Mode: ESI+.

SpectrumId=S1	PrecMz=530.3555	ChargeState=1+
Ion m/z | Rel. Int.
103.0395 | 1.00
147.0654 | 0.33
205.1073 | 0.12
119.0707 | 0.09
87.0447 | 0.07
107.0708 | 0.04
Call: Fragments with one fitting formula: 119.0707 C5H11O3+, 103.0395 C4H7O3+, 87.0447 C4H7O2+. Tentative formulas, best first: C24H52NO11+, score 0.27. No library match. Observed at 5.9 min.

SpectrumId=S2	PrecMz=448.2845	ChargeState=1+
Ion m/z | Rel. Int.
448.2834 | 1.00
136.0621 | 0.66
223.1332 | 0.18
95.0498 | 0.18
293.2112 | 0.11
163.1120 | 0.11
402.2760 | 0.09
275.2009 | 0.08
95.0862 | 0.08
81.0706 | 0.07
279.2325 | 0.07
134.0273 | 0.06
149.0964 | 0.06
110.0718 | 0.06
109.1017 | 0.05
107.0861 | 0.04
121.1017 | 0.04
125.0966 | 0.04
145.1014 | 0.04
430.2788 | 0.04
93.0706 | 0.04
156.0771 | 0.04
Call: Fragments with one fitting formula: 156.0771 C6H10N3O2+, 149.0964 C10H13O+, 145.1014 C11H13+, 136.0621 C5H6N5+, 125.0966 C8H13O+, 121.1017 C9H13+, 109.1017 C8H13+, 107.0861 C8H11+, 95.0862 C7H11+, 95.0498 C6H7O+, 93.0706 C7H9+, 81.0706 C6H9+. Formula: undetermined. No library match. Observed at 5.9 min.

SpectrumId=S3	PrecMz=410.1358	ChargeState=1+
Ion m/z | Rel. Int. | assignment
263.0818 | 1.00 | C16H11N2O2+ (loss of C5H9NO4)
309.0872 | 0.79 | C17H13N2O4+ (loss of C4H7NO2)
281.0923 | 0.49 | C16H13N2O3+ (loss of C5H7NO3)
410.1352 | 0.35 | C21H20N3O6+ precursor
392.1244 | 0.24 | C21H18N3O5+ (loss of H2O)
277.2164 | 0.08 | 
173.1177 | 0.05 | 
295.2270 | 0.05 | 
206.0840 | 0.05 | 
Call: Likely formula C21H19N3O6 ([M+H]+, ion C21H20N3O6+). Estimated probability 0.77. Observed at 5.9 min.
Candidates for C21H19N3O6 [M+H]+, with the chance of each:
CC(O)C(NC(=O)c1cc2c([nH]c3ccccc32)c(-c2ccc(CO)o2)n1)C(=O)O (in silico) 0.15
none of these 0.85

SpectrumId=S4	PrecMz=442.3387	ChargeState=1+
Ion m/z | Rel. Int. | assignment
117.0915 | 1.00 | C6H13O2+
175.1333 | 0.37 | C9H19O3+
371.2587 | 0.32 | 
442.3345 | 0.27 | C21H48NO8+ precursor
353.2479 | 0.21 | 
389.2692 | 0.17 | 
84.0815 | 0.16 | 
233.1750 | 0.14 | C12H25O4+
117.0551 | 0.13 | C5H9O3+
173.1330 | 0.12 | C13H17+
425.3128 | 0.11 | C21H45O8+ (loss of NH3)
130.0866 | 0.10 | 
115.0758 | 0.08 | C6H11O2+
99.0811 | 0.07 | C6H11O+
191.1432 | 0.07 | C13H19O+
209.1539 | 0.07 | C13H21O2+
156.1384 | 0.06 | C9H18NO+
95.0860 | 0.06 | C7H11+
81.0706 | 0.06 | C6H9+
145.1014 | 0.05 | C11H13+
251.1856 | 0.05 | C12H27O5+ (loss of C9H21NO3)
109.1017 | 0.05 | C8H13+
Call: Tentatively PPG (7), CC(O)COC(C)COC(C)COC(C)COC(C)COC(C)COC(C)CO (C21H44O8, [M+NH4]+). Likely class: Organooxygen compounds. A better scan would help confirm this. Estimated probability 0.64. Observed at 5.9 min.
Candidates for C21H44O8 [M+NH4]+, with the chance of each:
PPG (7), CC(O)COC(C)COC(C)COC(C)COC(C)COC(C)COC(C)CO 0.64
CC(O)COCC(C)OCC(C)OCC(C)OCC(C)OCC(C)OCC(C)O 0.03
none of these 0.33

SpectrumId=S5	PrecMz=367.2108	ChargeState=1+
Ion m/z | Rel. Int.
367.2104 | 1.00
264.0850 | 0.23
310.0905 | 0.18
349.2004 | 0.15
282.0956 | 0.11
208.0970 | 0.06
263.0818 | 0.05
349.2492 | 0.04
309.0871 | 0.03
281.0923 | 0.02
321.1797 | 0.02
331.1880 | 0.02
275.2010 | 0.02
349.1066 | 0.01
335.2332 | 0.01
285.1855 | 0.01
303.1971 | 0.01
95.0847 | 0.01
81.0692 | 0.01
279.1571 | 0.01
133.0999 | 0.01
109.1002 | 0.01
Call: Tentative composition C18H32NaO6+. Observed at 5.9 min.

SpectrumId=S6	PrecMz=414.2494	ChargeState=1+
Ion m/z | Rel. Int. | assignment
396.2387 | 1.00 | C21H34NO6+ (loss of H2O)
414.2497 | 0.75 | C21H36NO7+ precursor
378.2280 | 0.29 | C21H32NO5+ (loss of 2 H2O)
170.1177 | 0.27 | C9H16NO2+
184.1335 | 0.27 | C10H18NO2+
226.1440 | 0.23 | C12H20NO3+ (loss of C9H16O4)
336.2171 | 0.18 | C19H30NO4+ (loss of C2H6O3)
354.2271 | 0.17 | C19H32NO5+ (loss of C2H4O2)
396.2970 | 0.12 | 
95.0861 | 0.12 | C7H11+
227.1277 | 0.11 | C12H19O4+ (loss of C9H17NO3)
182.1541 | 0.10 | C11H20NO+
163.1118 | 0.10 | C11H15O+
125.0964 | 0.09 | C8H13O+
107.0860 | 0.09 | C8H11+
97.1017 | 0.08 | C7H13+
191.1069 | 0.08 | C12H15O2+
102.0919 | 0.08 | C5H12NO+
149.0963 | 0.07 | C10H13O+
145.1014 | 0.07 | C11H13+
81.0706 | 0.07 | C6H9+
208.1333 | 0.06 | C12H18NO2+
Call: Likely formula C21H35NO7 ([M+H]+, ion C21H36NO7+). A better scan would help confirm this. Estimated probability 0.76. Observed at 6.0 min.

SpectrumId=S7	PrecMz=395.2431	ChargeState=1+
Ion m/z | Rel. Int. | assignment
395.2436 | 1.00 | C20H36NaO6+ precursor
377.2324 | 0.19 | C20H34NaO5+ (loss of H2O)
211.1484 | 0.15 | C16H19+ (loss of C4H17NaO6)
129.0702 | 0.06 | C10H9+
337.1987 | 0.06 | C17H30NaO5+ (loss of C3H6O)
209.1329 | 0.05 | C16H17+ (loss of C4H19NaO6)
333.2402 | 0.04 | C19H34NaO3+ (loss of CH2O3)
377.2843 | 0.04 | 
253.1958 | 0.04 | C19H25+ (loss of CH11NaO6)
313.2161 | 0.04 | 
95.0861 | 0.03 | C7H11+
169.1013 | 0.03 | C13H13+
81.0706 | 0.03 | C6H9+
155.0858 | 0.02 | C12H11+
143.0857 | 0.02 | C11H11+
252.1877 | 0.02 | C19H24+•
157.1014 | 0.02 | C12H13+
109.1017 | 0.02 | C8H13+
145.1014 | 0.02 | C11H13+
197.1330 | 0.02 | C15H17+ (loss of C5H19NaO6)
171.1172 | 0.02 | C13H15+
295.2042 | 0.02 | 
Call: Tentative composition C20H36NaO6+. A better scan would help confirm this. Estimated probability 0.51. Observed at 6.0 min.

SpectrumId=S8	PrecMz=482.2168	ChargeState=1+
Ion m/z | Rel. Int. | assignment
133.0651 | 1.00 | C9H9O+
255.1018 | 0.27 | C16H15O3+
156.0770 | 0.23 | 
110.0718 | 0.20 | 
327.1230 | 0.19 | C19H19O5+ (loss of C8H13NO2)
429.1704 | 0.14 | C27H25O5+ (loss of 2 H2O + NH3)
447.1808 | 0.13 | C27H27O6+ (loss of H2O + NH3)
353.1387 | 0.10 | C21H21O5+ (loss of C6H11NO2)
161.0599 | 0.10 | C10H9O2+
170.0814 | 0.08 | C8H12NO3+
107.0496 | 0.07 | C7H7O+
309.1126 | 0.05 | C19H17O4+ (loss of C8H15NO3)
152.0709 | 0.05 | C8H10NO2+
369.1856 | 0.05 | C26H25O2+ (loss of CH7NO5)
105.0705 | 0.05 | C8H9+
297.1129 | 0.05 | C18H17O4+ (loss of C9H15NO3)
237.0911 | 0.04 | C16H13O2+
291.1018 | 0.04 | C19H15O3+ (loss of C8H17NO4)
281.1176 | 0.03 | 
81.0706 | 0.03 | 
137.0600 | 0.03 | 
335.1277 | 0.03 | 
Call: Likely formula C27H28O7 ([M+NH4]+, ion C27H32NO7+). Estimated probability 0.78. Observed at 6.0 min.

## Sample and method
Organism or sample type: Mus musculus
Mass spectrometer: Q Exactive
Preparation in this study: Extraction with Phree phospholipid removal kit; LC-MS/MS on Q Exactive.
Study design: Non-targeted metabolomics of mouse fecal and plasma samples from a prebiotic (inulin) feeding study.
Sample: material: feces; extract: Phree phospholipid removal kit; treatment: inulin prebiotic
Project: Plasma and Fecal Samples
